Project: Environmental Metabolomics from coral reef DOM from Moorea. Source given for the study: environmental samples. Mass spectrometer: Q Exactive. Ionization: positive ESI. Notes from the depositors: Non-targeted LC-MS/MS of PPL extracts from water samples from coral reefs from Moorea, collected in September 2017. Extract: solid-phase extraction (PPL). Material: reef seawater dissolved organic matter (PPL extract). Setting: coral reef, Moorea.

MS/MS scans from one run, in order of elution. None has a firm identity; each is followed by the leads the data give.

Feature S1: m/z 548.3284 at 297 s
87.0442 (54) [C4H7O2+]; 89.0599 (400) [C4H9O2+ from *CCOCCO]; 117.0548 (1000) [C5H9O3+]; 117.0914 (12); 131.0705 (17); 133.0861 (296) [C6H13O3+ from *CCOCCOCCO]; 161.0811 (121) [C7H13O4+]; 175.0969 (11); 177.1124 (83) [C8H17O4+ from *CCOCCOCCOCCO]; 221.1387 (12); 249.1331 (15); 447.3469 (16); 531.3002 (28)
ID: [M+NH4]+ of C23H46O13, probably COC(=O)COCCOCCOCCOCCOCCOCCOCCOCCOCCOCCO. Class: Carboxylic acids and derivatives.
Possible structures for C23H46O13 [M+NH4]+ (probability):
- COC(=O)COCCOCCOCCOCCOCCOCCOCCOCCOCCOCCO, p=0.73
- O=C(O)CCOCCOCCOCCOCCOCCOCCOCCOCCOCCOCCO, p=0.04
- none of these, p=0.23

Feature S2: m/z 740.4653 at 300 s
87.0443 (193) [C4H7O2+]; 89.0599 (1000) [C4H9O2+ from *CCOCCO]; 107.0703 (16); 113.0599 (11); 117.0913 (20); 131.0705 (48) [C6H11O3+]; 133.0861 (662) [C6H13O3+ from *CCOCCOCCO]; 175.0969 (36); 177.1125 (155) [C8H17O4+ from *CCOCCOCCOCCO]; 221.1384 (20); 283.1738 (11); 447.3493 (24); 448.3485 (13); 723.4352 (17)
ID: [M+NH4]+ of C32H66O17, probably HO-PEG16-OH, OCCOCCOCCOCCOCCOCCOCCOCCOCCOCCOCCOCCOCCOCCOCCOCCO. Class: Organooxygen compounds.
Possible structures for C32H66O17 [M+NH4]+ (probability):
- HO-PEG16-OH, OCCOCCOCCOCCOCCOCCOCCOCCOCCOCCOCCOCCOCCOCCOCCOCCO, p=0.84
- none of these, p=0.16

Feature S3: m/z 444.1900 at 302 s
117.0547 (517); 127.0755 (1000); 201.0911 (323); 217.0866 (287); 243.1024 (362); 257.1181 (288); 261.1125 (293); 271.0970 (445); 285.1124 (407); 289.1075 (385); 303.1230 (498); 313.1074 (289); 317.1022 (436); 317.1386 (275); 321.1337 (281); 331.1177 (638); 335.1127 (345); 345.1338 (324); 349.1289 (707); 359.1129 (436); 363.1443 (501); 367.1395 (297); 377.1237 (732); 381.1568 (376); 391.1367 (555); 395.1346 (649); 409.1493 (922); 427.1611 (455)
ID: Low-mass fragments fit 127.0755 C7H11O2+, 117.0547 C5H9O3+.

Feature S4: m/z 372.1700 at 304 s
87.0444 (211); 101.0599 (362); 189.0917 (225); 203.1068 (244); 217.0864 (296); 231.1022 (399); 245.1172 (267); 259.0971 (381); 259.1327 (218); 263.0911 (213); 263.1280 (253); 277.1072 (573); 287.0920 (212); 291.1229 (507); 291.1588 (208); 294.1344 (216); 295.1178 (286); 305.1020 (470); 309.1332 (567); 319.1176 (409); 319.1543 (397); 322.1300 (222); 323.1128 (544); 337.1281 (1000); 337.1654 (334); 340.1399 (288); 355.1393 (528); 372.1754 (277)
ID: Likely calcium adduct ion: CaC16H30NO6+.

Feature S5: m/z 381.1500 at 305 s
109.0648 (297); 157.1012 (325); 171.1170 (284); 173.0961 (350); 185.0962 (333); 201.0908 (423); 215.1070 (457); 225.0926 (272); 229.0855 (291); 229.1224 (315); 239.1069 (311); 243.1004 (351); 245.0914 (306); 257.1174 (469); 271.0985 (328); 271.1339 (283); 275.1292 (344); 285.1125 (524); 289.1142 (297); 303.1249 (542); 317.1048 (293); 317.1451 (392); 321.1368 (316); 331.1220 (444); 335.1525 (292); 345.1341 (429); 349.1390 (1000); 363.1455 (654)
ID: Low-mass fragments fit 171.1170 C13H15+, 157.1012 C12H13+, 109.0648 C7H9O+.

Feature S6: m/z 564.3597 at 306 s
81.0338 (17); 83.0494 (16); 87.0443 (1000) [C4H7O2+]; 89.0599 (391) [C4H9O2+ from *CCOCCO]; 95.0493 (78) [C6H7O+]; 97.0648 (31); 99.0443 (29); 113.0599 (268) [C6H9O2+]; 117.0911 (28); 125.0600 (19); 127.0751 (18); 131.0706 (115) [C6H11O3+]; 133.0862 (190) [C6H13O3+ from *CCOCCOCCO]; 135.0443 (15); 139.0756 (42) [C8H11O2+]; 151.0758 (31); 155.0703 (16); 157.0864 (62) [C8H13O3+]; 163.0760 (15); 167.0709 (29); 175.0969 (41) [C8H15O4+]; 177.1124 (76) [C8H17O4+ from *CCOCCOCCOCCO]; 179.0705 (15); 201.1118 (17); 219.1225 (18); 447.3453 (52); 483.2760 (17); 532.1993 (15)
ID: [M+NH4]+ of C24H50O13, probably dodecaethylene glycol, OCCOCCOCCOCCOCCOCCOCCOCCOCCOCCOCCOCCO. Class: Organooxygen compounds.
Possible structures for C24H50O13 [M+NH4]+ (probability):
- dodecaethylene glycol, OCCOCCOCCOCCOCCOCCOCCOCCOCCOCCOCCOCCO, p=0.85
- none of these, p=0.15

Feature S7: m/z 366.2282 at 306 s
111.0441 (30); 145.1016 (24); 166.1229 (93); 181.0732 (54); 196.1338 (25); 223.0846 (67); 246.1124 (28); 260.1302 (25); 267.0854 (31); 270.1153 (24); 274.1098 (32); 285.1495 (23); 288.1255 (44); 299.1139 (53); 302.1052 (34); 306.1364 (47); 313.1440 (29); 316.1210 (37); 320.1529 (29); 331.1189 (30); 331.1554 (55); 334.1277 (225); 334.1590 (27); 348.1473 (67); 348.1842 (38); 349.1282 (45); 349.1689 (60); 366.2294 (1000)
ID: Low-mass fragments fit 166.1229 C10H16NO+, 145.1016 C11H13+, 111.0441 C6H7O2+.

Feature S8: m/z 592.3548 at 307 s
87.0443 (71) [C4H7O2+]; 89.0599 (474) [C4H9O2+ from *CCOCCO]; 117.0548 (1000) [C5H9O3+]; 117.0917 (16); 131.0709 (17); 133.0861 (312) [C6H13O3+ from *CCOCCOCCO]; 161.0812 (110) [C7H13O4+]; 175.0967 (14); 177.1125 (100) [C8H17O4+ from *CCOCCOCCOCCO]; 221.1385 (17); 249.1331 (11); 447.3458 (20); 575.3264 (17)
ID: [M+NH4]+ of C25H50O14, probably COC(=O)COCCOCCOCCOCCOCCOCCOCCOCCOCCOCCOCCO. Class: Carboxylic acids and derivatives.
Possible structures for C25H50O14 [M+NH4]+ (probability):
- COC(=O)COCCOCCOCCOCCOCCOCCOCCOCCOCCOCCOCCO, p=0.74
- none of these, p=0.26

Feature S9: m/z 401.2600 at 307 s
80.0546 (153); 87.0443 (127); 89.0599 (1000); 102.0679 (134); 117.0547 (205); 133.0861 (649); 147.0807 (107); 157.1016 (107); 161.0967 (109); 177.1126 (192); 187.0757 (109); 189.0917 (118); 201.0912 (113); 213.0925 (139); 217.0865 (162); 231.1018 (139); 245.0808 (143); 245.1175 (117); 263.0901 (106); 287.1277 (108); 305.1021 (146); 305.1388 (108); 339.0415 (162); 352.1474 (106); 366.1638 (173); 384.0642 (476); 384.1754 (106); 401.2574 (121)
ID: Low-mass fragments fit 157.1016 C12H13+, 133.0861 C6H13O3+, 117.0547 C5H9O3+, 89.0599 C4H9O2+, 87.0443 C4H7O2+. Possible markers: 133.0861 (polyethylene glycol unit), 89.0599 (polyethylene glycol unit).

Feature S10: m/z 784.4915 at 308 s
86.0961 (36); 87.0442 (202) [C4H7O2+]; 89.0599 (1000) [C4H9O2+ from *CCOCCO]; 99.0442 (30); 121.0641 (31); 129.0690 (29); 131.0705 (67) [C6H11O3+]; 133.0861 (680) [C6H13O3+ from *CCOCCOCCO]; 139.0763 (36); 161.0967 (31); 177.1127 (173) [C8H17O4+ from *CCOCCOCCOCCO]; 202.0884 (31); 203.0714 (37); 241.1222 (30); 252.0736 (31); 271.7848 (27); 284.1832 (27); 339.3782 (32); 526.0076 (39); 603.8003 (31); 728.6597 (32)
ID: [M+NH4]+ of C34H70O18, probably HO-PEG17-OH, OCCOCCOCCOCCOCCOCCOCCOCCOCCOCCOCCOCCOCCOCCOCCOCCOCCO. Class: Organooxygen compounds.
Possible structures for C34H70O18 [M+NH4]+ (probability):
- HO-PEG17-OH, OCCOCCOCCOCCOCCOCCOCCOCCOCCOCCOCCOCCOCCOCCOCCOCCOCCO, p=0.85
- none of these, p=0.15

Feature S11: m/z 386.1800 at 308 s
189.0908 (218) [C12H13O2+]; 203.1075 (236) [C13H15O2+]; 217.0868 (216); 217.1225 (204) [C14H17O2+]; 227.1072 (235) [C15H15O2+]; 231.1022 (354); 245.1176 (366) [C15H17O3+]; 259.0962 (220) [C15H15O4+]; 263.1282 (258) [C15H19O4+]; 273.1133 (462) [C16H17O4+]; 277.1086 (284); 287.1292 (308); 291.1241 (629) [C16H19O5+ (C2H9NO3 lost)]; 301.1084 (278) [C17H17O5+ (CH11NO3 lost)]; 305.1396 (576) [C17H21O5+ (CH7NO3 lost)]; 308.1160 (235); 309.0981 (201) [C15H17O7+ (C3H11NO lost)]; 309.1347 (247) [C16H21O6+ (C2H7NO2 lost)]; 319.1194 (471); 323.1138 (229) [C16H19O7+ (C2H9NO lost)]; 323.1507 (471); 333.1347 (507) [C18H21O6+ (2 H2O + NH3 lost)]; 337.1304 (477); 351.1077 (277); 351.1458 (1000); 354.1168 (259); 354.1592 (234); 369.1562 (597)
ID: C18H28NO8+; most likely C18H24O8 as [M+NH4]+. No structure assigned.

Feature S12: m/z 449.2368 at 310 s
83.0495 (20) [C5H7O+]; 91.0544 (20) [C7H7+]; 95.0494 (35) [C6H7O+]; 97.0651 (24) [C6H9O+]; 99.0444 (23) [C5H7O2+]; 109.0653 (29) [C7H9O+]; 111.0443 (22) [C6H7O2+]; 119.0859 (21) [C9H11+]; 121.0652 (23) [C8H9O+]; 135.0811 (22) [C9H11O+]; 137.0603 (26) [C8H9O2+]; 145.1018 (25) [C11H13+]; 147.0808 (27) [C10H11O+]; 151.0760 (22) [C9H11O2+]; 153.0548 (29) [C8H9O3+]; 163.0763 (23) [C10H11O2+]; 167.0710 (22) [C9H11O3+]; 169.0869 (22) [C9H13O3+]; 227.1082 (22); 239.1084 (24); 357.1434 (24); 371.1553 (23); 399.1526 (25); 414.1505 (21); 417.1640 (50); 431.1779 (37); 447.3481 (21); 449.2375 (1000) [C19H38NaO10+ (precursor)]
ID: C19H38NaO10+; most likely C19H38O10 as [M+Na]+. No structure assigned. This ion alone may not settle the call.

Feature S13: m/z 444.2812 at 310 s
87.0444 (163) [C4H7O2+]; 89.0599 (743) [C4H9O2+]; 99.0806 (190) [C6H11O+]; 101.0599 (1000) [C5H9O2+]; 113.0598 (185) [C6H9O2+]; 117.0548 (963) [C5H9O3+]; 133.0861 (590) [C6H13O3+]; 177.1125 (147) [C8H17O4+]; 243.1024 (141) [C15H15O3+]; 257.1170 (136); 271.0969 (149); 275.1265 (117); 285.1123 (133); 289.1071 (159); 303.1229 (181); 317.1024 (141); 331.1178 (245); 335.1146 (125); 349.1287 (245); 359.1115 (140); 363.1446 (207); 367.1396 (121); 377.1237 (266); 381.1588 (121); 391.1339 (194); 395.1339 (228); 409.1485 (372); 427.1592 (133)
ID: [M+NH4]+ of C19H38O10; a weak lead is CCOC(=O)CCOCCOCCOCCOCCOCCOCCOCCO or something close to it.
Possible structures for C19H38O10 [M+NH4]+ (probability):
- CCOC(=O)CCOCCOCCOCCOCCOCCOCCOCCO, p=0.22
- COCCOCCOCCOCCOCCOCCOCCOCCC(=O)OC, p=0.03
- none of these, p=0.75

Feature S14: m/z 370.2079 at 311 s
87.0443 (260) [C4H7O2+]; 89.0599 (12); 99.0442 (1000) [C5H7O2+]; 103.0755 (11); 117.0548 (724) [C5H9O3+]; 127.0757 (12); 131.0705 (137) [C6H11O3+]; 133.0862 (14); 161.0812 (53) [C7H13O4+]; 175.0969 (24); 335.1492 (10); 339.1661 (21); 353.1620 (10); 370.2048 (26) [C15H32NO9+ (precursor)]
ID: [M+NH4]+ of C15H28O9; a weak lead is COC(=O)CCOCCOCCOCCOCCOCCC(=O)O or something close to it. Class: Carboxylic acids and derivatives.
Possible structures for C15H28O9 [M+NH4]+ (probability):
- COC(=O)CCOCCOCCOCCOCCOCCC(=O)O, p=0.36
- COC(=O)CCOCCOCCOCCOCCOCC(=O)OC, p=0.16
- none of these, p=0.48

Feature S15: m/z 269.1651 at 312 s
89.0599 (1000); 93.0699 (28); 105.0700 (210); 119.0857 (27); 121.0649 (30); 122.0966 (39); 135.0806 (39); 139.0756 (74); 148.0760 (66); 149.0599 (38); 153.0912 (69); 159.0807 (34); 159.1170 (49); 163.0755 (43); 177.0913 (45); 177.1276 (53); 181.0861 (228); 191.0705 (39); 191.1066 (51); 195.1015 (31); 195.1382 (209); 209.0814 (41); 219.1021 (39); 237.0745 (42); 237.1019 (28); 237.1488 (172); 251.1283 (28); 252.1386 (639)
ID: Ion formula C17H21N2O+; adduct and structure open. This scan alone may not settle the call. Much of the strong signal is not assigned to this ion.

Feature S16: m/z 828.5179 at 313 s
75.0777 (12); 85.9170 (13); 86.0965 (15); 87.0443 (203) [C4H7O2+]; 89.0599 (1000) [C4H9O2+]; 125.0608 (18); 130.0868 (18); 131.0703 (46) [C6H11O3+]; 133.0861 (667) [C6H13O3+]; 175.0972 (22); 177.1126 (156) [C8H17O4+]; 203.1083 (18); 221.1386 (21); 295.1173 (14); 313.6848 (14); 381.1560 (21); 447.3473 (20); 682.5894 (14)
ID: Tentatively OCCOCCOCCOCCOCCOCCOCCOCCOCCOCCOCCOCCOCCOCCOCCOCCOCCOCCO (C36H74O19, [M+NH4]+). Class: Organooxygen compounds.
Possible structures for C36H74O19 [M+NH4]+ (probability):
- OCCOCCOCCOCCOCCOCCOCCOCCOCCOCCOCCOCCOCCOCCOCCOCCOCCOCCO, p=0.70
- none of these, p=0.30

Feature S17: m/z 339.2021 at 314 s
81.0701 (498) [C6H9+]; 87.0443 (214) [C4H7O2+]; 89.0599 (1000) [C4H9O2+]; 91.0391 (129) [C3H7O3+]; 99.0806 (495) [C6H11O+]; 113.0962 (157) [C7H13O+]; 119.0857 (95) [C9H11+]; 133.0861 (979) [C6H13O3+]; 143.1068 (154) [C8H15O2+]; 151.0968 (172) [C6H15O4+]; 171.1019 (350) [C9H15O3+]; 173.0964 (157) [C12H13O+]; 187.1122 (107); 201.0909 (168); 205.0978 (267); 215.1067 (189); 219.1010 (112); 229.1220 (104); 233.1165 (115); 243.1020 (142); 261.1129 (207); 275.1284 (128); 279.1283 (95); 289.1080 (142); 293.1391 (110); 303.1235 (110); 307.1254 (147); 321.1406 (251)
ID: C15H31O8+; most likely C15H30O8 as [M+H]+. No structure assigned.

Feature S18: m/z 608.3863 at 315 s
79.0545 (56) [C6H7+]; 81.0337 (61) [C5H5O+]; 83.0494 (78) [C5H7O+]; 86.0968 (72); 87.0443 (1000) [C4H7O2+]; 89.0599 (736) [C4H9O2+]; 91.0546 (61) [C7H7+]; 95.0493 (168) [C6H7O+]; 97.0647 (68) [C6H9O+]; 105.0702 (80) [C8H9+]; 107.0494 (67) [C7H7O+]; 109.0647 (72) [C7H9O+]; 111.0441 (78) [C6H7O2+]; 113.0598 (292) [C6H9O2+]; 115.0395 (54) [C5H7O3+]; 125.0601 (70) [C7H9O2+]; 127.0395 (64) [C6H7O3+]; 131.0705 (95) [C6H11O3+]; 133.0864 (290) [C6H13O3+]; 141.0553 (56) [C7H9O3+]; 151.0757 (64) [C9H11O2+]; 157.0864 (59) [C8H13O3+]; 179.0705 (61) [C10H11O3+]; 196.0975 (64) [C10H14NO3+]; 211.0968 (63) [C11H15O4+]; 261.1595 (76); 447.3482 (92); 608.3798 (112) [C26H58NO14+ (precursor)]
ID: Tentatively HO-PEG13-OH, OCCOCCOCCOCCOCCOCCOCCOCCOCCOCCOCCOCCOCCO (C26H54O14, [M+NH4]+).
Possible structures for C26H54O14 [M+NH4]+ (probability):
- HO-PEG13-OH, OCCOCCOCCOCCOCCOCCOCCOCCOCCOCCOCCOCCOCCO, p=0.63
- none of these, p=0.37

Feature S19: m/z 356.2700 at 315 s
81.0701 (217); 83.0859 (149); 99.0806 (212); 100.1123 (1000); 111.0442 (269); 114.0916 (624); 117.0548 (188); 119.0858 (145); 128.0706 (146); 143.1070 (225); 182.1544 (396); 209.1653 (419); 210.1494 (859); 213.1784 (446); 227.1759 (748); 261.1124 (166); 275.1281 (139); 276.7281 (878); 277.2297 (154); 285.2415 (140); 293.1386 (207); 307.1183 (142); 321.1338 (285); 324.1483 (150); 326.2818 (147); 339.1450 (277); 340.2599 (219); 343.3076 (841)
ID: Low-mass fragments fit 143.1070 C8H15O2+, 128.0706 C6H10NO2+, 119.0858 C9H11+, 117.0548 C5H9O3+, 114.0916 C6H12NO+, 111.0442 C6H7O2+, 100.1123 C6H14N+, 99.0806 C6H11O+, 83.0859 C6H11+, 81.0701 C6H9+.
